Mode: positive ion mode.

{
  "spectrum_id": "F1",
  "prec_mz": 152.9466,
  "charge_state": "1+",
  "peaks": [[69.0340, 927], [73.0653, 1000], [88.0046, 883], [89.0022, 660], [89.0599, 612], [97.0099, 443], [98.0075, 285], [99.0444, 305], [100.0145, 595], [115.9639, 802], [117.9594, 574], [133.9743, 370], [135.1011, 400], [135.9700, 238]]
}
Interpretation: No confident match or formula. Observed at 852 s.

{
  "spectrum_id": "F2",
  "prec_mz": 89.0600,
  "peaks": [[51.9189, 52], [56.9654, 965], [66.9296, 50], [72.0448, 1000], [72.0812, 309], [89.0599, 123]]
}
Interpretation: No confident match or formula. Observed at 856 s.

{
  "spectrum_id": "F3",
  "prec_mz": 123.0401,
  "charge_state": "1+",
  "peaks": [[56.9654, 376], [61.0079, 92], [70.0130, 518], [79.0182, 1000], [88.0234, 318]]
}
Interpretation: Probably not a sample metabolite as such: magnesium adduct ion, MgC4H7N2O+. A better scan would help confirm this. Observed at 854 s.

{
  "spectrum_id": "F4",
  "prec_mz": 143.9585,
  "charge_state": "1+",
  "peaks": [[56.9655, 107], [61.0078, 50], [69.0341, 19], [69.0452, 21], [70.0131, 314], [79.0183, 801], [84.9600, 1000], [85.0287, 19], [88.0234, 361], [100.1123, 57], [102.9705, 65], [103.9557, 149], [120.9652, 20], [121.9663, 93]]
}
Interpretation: Reads as inorganic or metal-containing ion. A better scan would help confirm this. Observed at 853 s.

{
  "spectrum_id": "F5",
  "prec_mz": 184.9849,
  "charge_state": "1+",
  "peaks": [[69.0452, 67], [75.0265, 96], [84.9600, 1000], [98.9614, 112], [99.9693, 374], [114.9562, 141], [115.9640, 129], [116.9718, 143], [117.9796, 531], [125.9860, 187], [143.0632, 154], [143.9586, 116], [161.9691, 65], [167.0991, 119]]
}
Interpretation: Reads as inorganic or metal-containing ion. Observed at 854 s.

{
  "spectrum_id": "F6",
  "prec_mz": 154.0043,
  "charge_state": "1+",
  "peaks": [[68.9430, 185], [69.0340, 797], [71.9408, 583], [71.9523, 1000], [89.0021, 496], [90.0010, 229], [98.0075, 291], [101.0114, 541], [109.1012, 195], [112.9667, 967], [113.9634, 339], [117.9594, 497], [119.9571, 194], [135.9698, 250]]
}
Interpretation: Unknown. Observed at 856 s.

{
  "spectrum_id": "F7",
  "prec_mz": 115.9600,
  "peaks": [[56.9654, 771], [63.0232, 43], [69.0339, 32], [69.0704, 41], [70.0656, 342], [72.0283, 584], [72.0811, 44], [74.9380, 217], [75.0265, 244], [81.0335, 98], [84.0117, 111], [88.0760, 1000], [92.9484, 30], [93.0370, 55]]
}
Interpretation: Unknown. Observed at 855 s.

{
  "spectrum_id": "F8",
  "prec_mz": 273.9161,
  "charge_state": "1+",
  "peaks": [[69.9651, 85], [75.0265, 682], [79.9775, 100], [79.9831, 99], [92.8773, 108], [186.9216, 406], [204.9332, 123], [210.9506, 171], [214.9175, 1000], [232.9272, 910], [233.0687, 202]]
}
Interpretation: Reads as inorganic or metal-containing ion. Observed at 854 s.

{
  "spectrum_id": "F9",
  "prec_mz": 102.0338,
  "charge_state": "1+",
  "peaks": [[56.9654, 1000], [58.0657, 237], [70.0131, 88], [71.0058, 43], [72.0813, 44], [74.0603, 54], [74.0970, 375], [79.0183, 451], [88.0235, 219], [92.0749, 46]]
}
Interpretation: No confident match or formula. Observed at 852 s.

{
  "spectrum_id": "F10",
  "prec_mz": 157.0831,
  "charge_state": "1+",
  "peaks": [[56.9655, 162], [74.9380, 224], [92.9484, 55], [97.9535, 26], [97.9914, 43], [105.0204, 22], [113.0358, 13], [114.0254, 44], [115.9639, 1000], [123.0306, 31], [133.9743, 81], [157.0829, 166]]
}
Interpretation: Tentative composition C6H14NaO3+. This ion alone may not settle the call. Much of the strong signal is not assigned to this ion. Observed at 853 s.

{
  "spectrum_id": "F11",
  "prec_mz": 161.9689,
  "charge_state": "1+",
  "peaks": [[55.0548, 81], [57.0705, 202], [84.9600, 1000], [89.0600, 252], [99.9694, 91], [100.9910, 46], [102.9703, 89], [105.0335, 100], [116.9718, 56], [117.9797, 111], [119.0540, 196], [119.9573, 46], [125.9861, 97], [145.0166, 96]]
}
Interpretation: Neutral losses: CO2 to 117.9797. Observed at 856 s.

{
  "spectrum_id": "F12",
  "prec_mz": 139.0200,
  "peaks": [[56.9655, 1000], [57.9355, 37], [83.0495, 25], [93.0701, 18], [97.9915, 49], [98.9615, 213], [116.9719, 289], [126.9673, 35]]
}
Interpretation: Reads as inorganic or metal-containing ion. Observed at 857 s.

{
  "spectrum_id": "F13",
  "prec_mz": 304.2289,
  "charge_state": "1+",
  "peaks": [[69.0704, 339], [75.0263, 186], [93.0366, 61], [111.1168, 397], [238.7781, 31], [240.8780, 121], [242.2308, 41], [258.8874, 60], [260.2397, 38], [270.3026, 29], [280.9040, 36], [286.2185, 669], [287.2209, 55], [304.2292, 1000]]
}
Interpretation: Candidate ion formulas, none certain: C16H34NO2S+ (score 0.41, explains 52%). Neutral losses: H2O to 286.2185. By mass alone: 111.1168 C8H15+, 69.0704 C5H9+. Observed at 855 s.

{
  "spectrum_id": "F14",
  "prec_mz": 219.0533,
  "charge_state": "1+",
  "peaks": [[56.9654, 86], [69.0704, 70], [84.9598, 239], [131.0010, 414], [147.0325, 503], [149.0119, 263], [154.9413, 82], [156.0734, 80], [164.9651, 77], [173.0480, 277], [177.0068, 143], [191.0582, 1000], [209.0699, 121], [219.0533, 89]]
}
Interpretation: Probably not a sample metabolite as such: calcium adduct ion, CaC7H15O5+. Observed at 858 s.

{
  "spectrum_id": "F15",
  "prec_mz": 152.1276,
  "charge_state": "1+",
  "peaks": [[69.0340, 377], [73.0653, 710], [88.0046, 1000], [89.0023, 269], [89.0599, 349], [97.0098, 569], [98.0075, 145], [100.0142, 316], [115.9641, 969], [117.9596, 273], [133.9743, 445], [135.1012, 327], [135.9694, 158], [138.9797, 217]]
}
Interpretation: Ion formula C6H18NO3+; adduct and structure open. Much of the strong signal is not assigned to this ion. Observed at 854 s.

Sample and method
Organisms in the study include: Bacteria, Fungi
Mass spectrometer: Q Exactive Plus
Preparation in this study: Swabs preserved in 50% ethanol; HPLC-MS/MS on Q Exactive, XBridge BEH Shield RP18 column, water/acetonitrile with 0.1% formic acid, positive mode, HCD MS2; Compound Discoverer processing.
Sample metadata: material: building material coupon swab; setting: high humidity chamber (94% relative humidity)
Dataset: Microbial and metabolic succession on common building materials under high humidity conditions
